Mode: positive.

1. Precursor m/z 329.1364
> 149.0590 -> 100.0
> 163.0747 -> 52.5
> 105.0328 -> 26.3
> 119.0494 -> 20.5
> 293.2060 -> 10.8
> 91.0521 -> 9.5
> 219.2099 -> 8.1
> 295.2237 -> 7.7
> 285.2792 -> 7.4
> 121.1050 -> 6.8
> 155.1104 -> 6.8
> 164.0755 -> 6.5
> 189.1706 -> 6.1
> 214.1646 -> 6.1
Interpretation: Ion formula probably C19H21O5+. This scan alone may not settle the call. Estimated probability 0.88. RT 5.7 min.
Fragment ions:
- 91.0521 = C7H7+
- 105.0328 = C7H5O+
- 119.0494 = C8H7O+
- 149.0590 = C9H9O2+
- 163.0747 = C10H11O2+

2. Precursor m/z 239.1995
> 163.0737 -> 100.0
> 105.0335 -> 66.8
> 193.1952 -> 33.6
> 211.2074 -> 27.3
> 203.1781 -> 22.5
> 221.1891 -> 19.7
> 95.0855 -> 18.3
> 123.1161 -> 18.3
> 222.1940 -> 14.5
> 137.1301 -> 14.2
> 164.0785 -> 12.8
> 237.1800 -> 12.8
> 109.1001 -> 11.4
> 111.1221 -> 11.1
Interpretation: Ion formula probably C15H27O2+. RT 5.6 min.

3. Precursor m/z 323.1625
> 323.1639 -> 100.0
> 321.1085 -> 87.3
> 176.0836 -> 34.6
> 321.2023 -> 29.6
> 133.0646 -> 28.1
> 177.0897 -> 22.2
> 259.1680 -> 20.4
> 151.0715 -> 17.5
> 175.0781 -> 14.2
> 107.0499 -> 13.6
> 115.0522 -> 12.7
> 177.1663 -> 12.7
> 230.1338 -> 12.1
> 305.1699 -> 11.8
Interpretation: Ion formula probably C21H23O3+. This scan alone may not settle the call. RT 5.2 min.

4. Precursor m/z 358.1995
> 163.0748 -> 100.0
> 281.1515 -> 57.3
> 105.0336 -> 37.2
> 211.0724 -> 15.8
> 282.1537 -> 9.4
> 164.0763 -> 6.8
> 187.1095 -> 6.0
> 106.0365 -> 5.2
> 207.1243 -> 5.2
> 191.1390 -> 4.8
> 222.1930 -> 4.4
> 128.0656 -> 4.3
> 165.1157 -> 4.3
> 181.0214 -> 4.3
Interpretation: Ion formula probably C21H28NO4+. This scan alone may not settle the call. Estimated probability 0.75. RT 5.7 min.
Fragment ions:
- 105.0336 = C7H5O+
- 163.0748 = C10H11O2+
- 187.1095 = C13H15O+
- 211.0724 = C14H11O2+
- 281.1515 = C19H21O2+ (C2H7NO2 lost)

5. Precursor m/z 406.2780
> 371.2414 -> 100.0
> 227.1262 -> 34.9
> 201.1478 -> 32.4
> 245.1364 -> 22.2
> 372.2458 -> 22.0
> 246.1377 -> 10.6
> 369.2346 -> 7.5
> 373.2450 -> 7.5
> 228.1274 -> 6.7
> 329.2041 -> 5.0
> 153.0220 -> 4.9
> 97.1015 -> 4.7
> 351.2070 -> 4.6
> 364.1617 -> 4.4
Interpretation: Ion formula probably C20H40NO7+. RT 5.5 min.
Fragment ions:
- 97.1015 = C7H13+
- 201.1478 = C11H21O3+
- 245.1364 = C12H21O5+
- 371.2414 = C20H35O6+ (H2O + NH3 lost)

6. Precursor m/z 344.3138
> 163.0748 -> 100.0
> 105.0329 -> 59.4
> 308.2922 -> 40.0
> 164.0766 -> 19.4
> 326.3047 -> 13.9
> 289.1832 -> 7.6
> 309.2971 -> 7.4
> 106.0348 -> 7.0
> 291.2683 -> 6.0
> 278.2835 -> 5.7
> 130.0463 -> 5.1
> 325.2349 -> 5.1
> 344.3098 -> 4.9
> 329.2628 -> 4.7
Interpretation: Ion formula probably C20H42NO3+. RT 5.2 min.

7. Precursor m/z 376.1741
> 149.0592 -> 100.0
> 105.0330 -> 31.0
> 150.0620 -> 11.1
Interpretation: Likely Triethylene glycol dibenzoate, O=C(OCCOCCOCCOC(=O)c1ccccc1)c1ccccc1 (C20H22O6, [M+NH4]+). This scan alone may not settle the call. Estimated probability 0.84. RT 5.4 min.
Fragment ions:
- 105.0330 = C7H5O+ benzoyl
- 149.0592 = C9H9O2+ (piece *CCOC(=O)c1ccccc1)
Possible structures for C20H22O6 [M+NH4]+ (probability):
- Triethylene glycol dibenzoate, O=C(OCCOCCOCCOC(=O)c1ccccc1)c1ccccc1, p=0.84
- none of these, p=0.16

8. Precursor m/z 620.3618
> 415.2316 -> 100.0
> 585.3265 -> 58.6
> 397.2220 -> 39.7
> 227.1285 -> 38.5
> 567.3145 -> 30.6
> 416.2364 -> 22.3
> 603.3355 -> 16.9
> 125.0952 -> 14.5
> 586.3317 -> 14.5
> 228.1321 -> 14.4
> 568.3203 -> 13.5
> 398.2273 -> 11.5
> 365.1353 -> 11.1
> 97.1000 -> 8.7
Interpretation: Ion formula probably C30H54NO12+. RT 5.2 min.
Fragment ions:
- 97.1000 = C7H13+
- 125.0952 = C8H13O+
- 227.1285 = C12H19O4+
- 397.2220 = C21H33O7+
- 415.2316 = C21H35O8+
- 567.3145 = C30H47O10+ (2 H2O + NH3 lost)
- 585.3265 = C30H49O11+ (H2O + NH3 lost)
- 603.3355 = C30H51O12+ (NH3 lost)

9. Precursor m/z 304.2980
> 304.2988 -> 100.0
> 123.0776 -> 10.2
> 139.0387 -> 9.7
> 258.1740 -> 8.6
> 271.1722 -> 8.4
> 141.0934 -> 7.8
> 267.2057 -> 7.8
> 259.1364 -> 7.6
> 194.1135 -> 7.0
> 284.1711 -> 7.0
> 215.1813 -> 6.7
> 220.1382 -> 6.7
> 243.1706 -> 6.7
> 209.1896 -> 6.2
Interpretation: Ion formula probably C21H38N+. This scan alone may not settle the call. RT 5.6 min.

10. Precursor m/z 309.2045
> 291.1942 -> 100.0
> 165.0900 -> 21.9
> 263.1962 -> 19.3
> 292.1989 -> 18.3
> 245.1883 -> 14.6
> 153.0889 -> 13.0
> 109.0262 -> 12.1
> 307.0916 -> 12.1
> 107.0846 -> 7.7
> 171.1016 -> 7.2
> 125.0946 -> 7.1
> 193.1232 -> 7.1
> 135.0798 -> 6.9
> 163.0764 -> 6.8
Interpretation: Tentatively the lipid FA 18:4;O2 (C18H28O4, [M+H]+). Estimated probability 0.57. RT 5.8 min.
Fragment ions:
- 107.0846 = C8H11+
- 109.0262 = C6H5O2+
- 125.0946 = C8H13O+
- 135.0798 = C9H11O+
- 153.0889 = C9H13O2+
- 165.0900 = C10H13O2+
- 171.1016 = C9H15O3+
- 193.1232 = C12H17O2+
- 245.1883 = C17H25O+ (CH2O2 + H2O lost)
- 263.1962 = C17H27O2+ (CH2O2 lost)
- 291.1942 = C18H27O3+ (H2O lost)

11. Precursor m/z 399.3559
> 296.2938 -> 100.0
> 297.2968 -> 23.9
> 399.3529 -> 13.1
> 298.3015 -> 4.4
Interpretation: [M+H]+ of C23H46N2O3; probably pendecamaine, CCCCCCCCCCCCCCCC(=O)NCCC[N+](C)(C)CC(=O)[O-] or a near isomer. Estimated probability 0.77. RT 5.7 min.
Fragment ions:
- 296.2938 = C19H38NO+
- 399.3529 = precursor
Possible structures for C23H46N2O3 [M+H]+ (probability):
- pendecamaine, CCCCCCCCCCCCCCCC(=O)NCCC[N+](C)(C)CC(=O)[O-], p=0.77
- none of these, p=0.23

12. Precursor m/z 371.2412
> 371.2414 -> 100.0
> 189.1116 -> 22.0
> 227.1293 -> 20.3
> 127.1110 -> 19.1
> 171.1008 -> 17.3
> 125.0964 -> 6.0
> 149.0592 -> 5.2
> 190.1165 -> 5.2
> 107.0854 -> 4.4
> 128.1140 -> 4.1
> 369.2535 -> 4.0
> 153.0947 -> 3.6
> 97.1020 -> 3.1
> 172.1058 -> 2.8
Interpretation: Ion formula probably C20H35O6+. This scan alone may not settle the call. Estimated probability 0.72. RT 5.5 min.
Fragment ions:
- 97.1020 = C7H13+
- 107.0854 = C8H11+
- 125.0964 = C8H13O+
- 127.1110 = C8H15O+
- 149.0592 = C9H9O2+
- 171.1008 = C9H15O3+
- 189.1116 = C9H17O4+
- 371.2414 = precursor

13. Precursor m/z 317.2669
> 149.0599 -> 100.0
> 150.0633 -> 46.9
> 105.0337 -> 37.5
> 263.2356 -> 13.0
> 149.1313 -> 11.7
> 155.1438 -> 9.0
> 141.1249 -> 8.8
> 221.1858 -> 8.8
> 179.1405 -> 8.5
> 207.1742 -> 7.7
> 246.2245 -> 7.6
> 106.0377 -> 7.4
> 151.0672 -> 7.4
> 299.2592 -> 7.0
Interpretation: Ion formula C18H37O4+; adduct and structure open. This scan alone may not settle the call. RT 5.6 min.

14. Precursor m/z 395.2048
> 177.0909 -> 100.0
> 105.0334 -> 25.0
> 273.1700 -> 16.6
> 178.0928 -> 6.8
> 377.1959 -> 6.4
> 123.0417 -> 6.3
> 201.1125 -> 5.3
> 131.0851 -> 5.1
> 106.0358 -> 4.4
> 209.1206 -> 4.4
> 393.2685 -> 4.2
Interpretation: Ion formula probably C21H31O7+. Another ion of the same compound would help confirm this. Estimated probability 0.81. RT 5.3 min.
Fragment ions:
- 105.0334 = C7H5O+
- 123.0417 = C7H7O2+
- 131.0851 = C10H11+
- 177.0909 = C11H13O2+
- 201.1125 = C10H17O4+
- 273.1700 = C14H25O5+
- 377.1959 = C21H29O6+ (H2O lost)

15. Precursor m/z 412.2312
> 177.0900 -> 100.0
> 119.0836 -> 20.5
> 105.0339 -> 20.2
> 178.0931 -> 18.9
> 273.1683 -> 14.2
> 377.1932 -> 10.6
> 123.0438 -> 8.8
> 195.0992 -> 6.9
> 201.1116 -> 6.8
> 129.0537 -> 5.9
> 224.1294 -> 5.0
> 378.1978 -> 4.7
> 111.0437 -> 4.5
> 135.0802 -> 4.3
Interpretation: Ion C21H34NO7+, likely [M+NH4]+ of C21H30O7; structure open. Estimated probability 0.75. RT 5.3 min.
Fragment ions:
- 105.0339 = C7H5O+
- 111.0437 = C6H7O2+
- 119.0836 = C9H11+
- 123.0438 = C7H7O2+
- 129.0537 = C6H9O3+
- 135.0802 = C9H11O+
- 177.0900 = C11H13O2+
- 195.0992 = C11H15O3+
- 201.1116 = C10H17O4+
- 224.1294 = C12H18NO3+
- 273.1683 = C14H25O5+
- 377.1932 = C21H29O6+ (H2O + NH3 lost)

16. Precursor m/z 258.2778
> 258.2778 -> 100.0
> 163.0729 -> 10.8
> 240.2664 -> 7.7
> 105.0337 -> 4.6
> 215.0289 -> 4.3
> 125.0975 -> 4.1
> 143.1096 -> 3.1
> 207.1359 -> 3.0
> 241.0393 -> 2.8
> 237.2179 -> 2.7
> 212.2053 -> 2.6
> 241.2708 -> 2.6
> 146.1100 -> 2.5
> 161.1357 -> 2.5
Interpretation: Ion formula probably C16H36NO+. This scan alone may not settle the call. RT 5.5 min.

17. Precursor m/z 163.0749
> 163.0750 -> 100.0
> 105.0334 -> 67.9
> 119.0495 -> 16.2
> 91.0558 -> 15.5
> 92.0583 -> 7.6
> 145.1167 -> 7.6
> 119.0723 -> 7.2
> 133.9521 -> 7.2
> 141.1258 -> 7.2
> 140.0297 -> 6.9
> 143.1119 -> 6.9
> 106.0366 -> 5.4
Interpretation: Ion formula C10H11O2+; adduct and structure open. This scan alone may not settle the call. Estimated probability 0.98. RT 5.7 min.
Fragment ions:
- 105.0334 = C7H5O+ (C3H6O lost)
- 119.0495 = C8H7O+ (C2H4O lost)
- 163.0750 = precursor
Possible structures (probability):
- Allyl benzoate, C=CCOC(=O)c1ccccc1 as [M+H]+, p=0.34
- Benzoylacetone, CC(=O)CC(=O)c1ccccc1 as [M+H]+, p=0.10
- 3-hydroxypropyl benzoate, O=C(OCCCO)c1ccccc1 as [M+H-H2O]+, p=0.05
- none of these, p=0.51

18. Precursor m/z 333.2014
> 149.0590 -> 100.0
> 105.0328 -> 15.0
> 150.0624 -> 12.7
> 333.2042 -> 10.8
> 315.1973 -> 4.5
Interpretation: Ion formula probably C18H30NaO4+. Another ion of the same compound would help confirm this. Estimated probability 0.83. RT 5.6 min.
Fragment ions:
- 105.0328 = C7H5O+
- 149.0590 = C9H9O2+
- 333.2042 = precursor

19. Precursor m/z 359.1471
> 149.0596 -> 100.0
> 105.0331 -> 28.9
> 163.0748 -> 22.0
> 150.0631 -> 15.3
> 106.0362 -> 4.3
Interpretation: Likely Triethylene glycol dibenzoate, O=C(OCCOCCOCCOC(=O)c1ccccc1)c1ccccc1 (C20H22O6, [M+H]+). Estimated probability 0.89. RT 5.4 min.
Fragment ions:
- 105.0331 = C7H5O+ benzoyl
- 149.0596 = C9H9O2+ (piece *CCOC(=O)c1ccccc1)
- 163.0748 = C10H11O2+
Possible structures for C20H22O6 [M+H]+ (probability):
- Triethylene glycol dibenzoate, O=C(OCCOCCOCCOC(=O)c1ccccc1)c1ccccc1, p=0.89
- none of these, p=0.11

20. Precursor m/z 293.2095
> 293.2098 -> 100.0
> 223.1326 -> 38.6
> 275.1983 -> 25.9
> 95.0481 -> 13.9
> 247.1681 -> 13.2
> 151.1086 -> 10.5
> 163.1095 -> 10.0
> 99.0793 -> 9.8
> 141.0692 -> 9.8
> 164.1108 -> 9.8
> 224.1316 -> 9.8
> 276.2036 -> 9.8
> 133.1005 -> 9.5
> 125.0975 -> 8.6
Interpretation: Ion formula probably C18H29O3+. RT 5.6 min.

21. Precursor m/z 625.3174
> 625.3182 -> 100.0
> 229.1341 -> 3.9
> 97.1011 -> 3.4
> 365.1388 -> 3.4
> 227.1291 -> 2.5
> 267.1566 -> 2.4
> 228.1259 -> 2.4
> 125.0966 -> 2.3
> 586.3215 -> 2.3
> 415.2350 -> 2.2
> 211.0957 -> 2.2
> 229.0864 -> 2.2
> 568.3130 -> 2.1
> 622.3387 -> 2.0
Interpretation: Ion formula C30H50NaO12+; adduct and structure open. Another ion of the same compound would help confirm this. Estimated probability 0.97. RT 5.2 min.
Fragment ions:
- 97.1011 = C7H13+
- 125.0966 = C8H13O+
- 211.0957 = C11H15O4+
- 227.1291 = C12H19O4+
- 229.0864 = C14H13O3+
- 415.2350 = C21H35O8+
- 625.3182 = precursor

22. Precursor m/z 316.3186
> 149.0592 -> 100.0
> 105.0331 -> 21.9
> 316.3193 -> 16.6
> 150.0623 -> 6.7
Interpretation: Ion formula C19H42NO2+; adduct and structure open. RT 5.4 min.

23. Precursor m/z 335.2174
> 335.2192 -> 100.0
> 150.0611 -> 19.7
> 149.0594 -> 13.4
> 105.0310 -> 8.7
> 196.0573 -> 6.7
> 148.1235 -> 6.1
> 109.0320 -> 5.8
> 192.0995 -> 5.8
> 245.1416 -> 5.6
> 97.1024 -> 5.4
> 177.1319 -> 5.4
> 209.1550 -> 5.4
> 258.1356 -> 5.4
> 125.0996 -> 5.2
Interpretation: Ion formula probably C20H31O4+. This scan alone may not settle the call. RT 5.2 min.

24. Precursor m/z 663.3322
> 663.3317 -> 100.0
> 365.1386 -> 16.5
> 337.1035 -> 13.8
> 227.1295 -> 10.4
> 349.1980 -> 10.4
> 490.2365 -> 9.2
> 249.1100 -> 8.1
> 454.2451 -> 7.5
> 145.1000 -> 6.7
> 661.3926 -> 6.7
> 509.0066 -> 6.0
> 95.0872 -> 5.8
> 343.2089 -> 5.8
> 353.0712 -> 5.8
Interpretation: Ion C33H52NaO12+, likely [M+Na]+ of C33H52O12; structure open. Another ion of the same compound would help confirm this. Estimated probability 0.81. RT 5.5 min.
Fragment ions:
- 145.1000 = C11H13+
- 663.3317 = precursor

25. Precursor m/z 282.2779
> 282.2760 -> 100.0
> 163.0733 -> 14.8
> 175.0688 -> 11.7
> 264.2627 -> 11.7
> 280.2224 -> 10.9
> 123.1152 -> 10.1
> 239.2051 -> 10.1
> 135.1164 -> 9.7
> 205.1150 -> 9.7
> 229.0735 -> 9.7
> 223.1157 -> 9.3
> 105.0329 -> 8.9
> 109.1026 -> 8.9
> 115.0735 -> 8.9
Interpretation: Ion formula probably C18H36NO+. This scan alone may not settle the call. RT 5.3 min.

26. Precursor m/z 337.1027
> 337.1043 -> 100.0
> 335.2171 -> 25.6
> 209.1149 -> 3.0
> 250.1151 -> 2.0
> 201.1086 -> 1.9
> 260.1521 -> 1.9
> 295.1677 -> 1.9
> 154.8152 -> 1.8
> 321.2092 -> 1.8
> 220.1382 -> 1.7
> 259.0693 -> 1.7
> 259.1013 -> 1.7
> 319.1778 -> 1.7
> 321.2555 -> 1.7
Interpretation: Ion formula probably C18H18NaO5+. Another ion of the same compound would help confirm this. RT 5.3 min.

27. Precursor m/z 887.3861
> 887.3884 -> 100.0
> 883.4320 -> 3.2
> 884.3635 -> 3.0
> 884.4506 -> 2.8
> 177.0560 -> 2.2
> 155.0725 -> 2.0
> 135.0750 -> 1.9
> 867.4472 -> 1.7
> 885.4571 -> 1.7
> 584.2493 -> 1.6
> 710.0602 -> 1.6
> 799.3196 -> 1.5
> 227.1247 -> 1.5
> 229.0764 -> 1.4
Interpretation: Ion formula probably C40H64NaO20+. Another ion of the same compound would help confirm this. RT 5.3 min.

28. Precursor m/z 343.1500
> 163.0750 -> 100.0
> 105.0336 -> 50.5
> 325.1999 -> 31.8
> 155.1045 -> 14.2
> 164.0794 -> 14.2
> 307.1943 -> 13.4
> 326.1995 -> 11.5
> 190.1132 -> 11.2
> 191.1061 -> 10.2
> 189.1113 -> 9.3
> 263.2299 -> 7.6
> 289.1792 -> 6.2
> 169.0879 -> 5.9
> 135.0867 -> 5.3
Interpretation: [M+H]+ of C20H22O5; a weak lead is Di(propylene glycol) dibenzoate, CC(COCC(C)OC(=O)c1ccccc1)OC(=O)c1ccccc1 or something close to it. This scan alone may not settle the call. Estimated probability 0.64. RT 5.3 min.
Fragment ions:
- 105.0336 = C7H5O+
- 155.1045 = C9H15O2+
- 163.0750 = C10H11O2+
- 189.1113 = C9H17O4+
- 191.1061 = C12H15O2+
Possible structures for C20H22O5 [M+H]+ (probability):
- Di(propylene glycol) dibenzoate, CC(COCC(C)OC(=O)c1ccccc1)OC(=O)c1ccccc1, p=0.42
- 2-(2-benzoyloxypropoxy)propyl benzoate, CC(COC(=O)c1ccccc1)OCC(C)OC(=O)c1ccccc1, p=0.07
- 3-(3-benzoyloxypropoxy)propyl benzoate, O=C(OCCCOCCCOC(=O)c1ccccc1)c1ccccc1, p=0.06
- none of these, p=0.45

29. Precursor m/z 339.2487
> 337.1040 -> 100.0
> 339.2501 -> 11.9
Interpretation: Ion formula probably C18H36NaO4+. This scan alone may not settle the call. Much of the strong signal is not assigned to this ion. RT 5.5 min.

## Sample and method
Organism: Homo sapiens
MS platform: maXis
Run details: material: skin swab
Project: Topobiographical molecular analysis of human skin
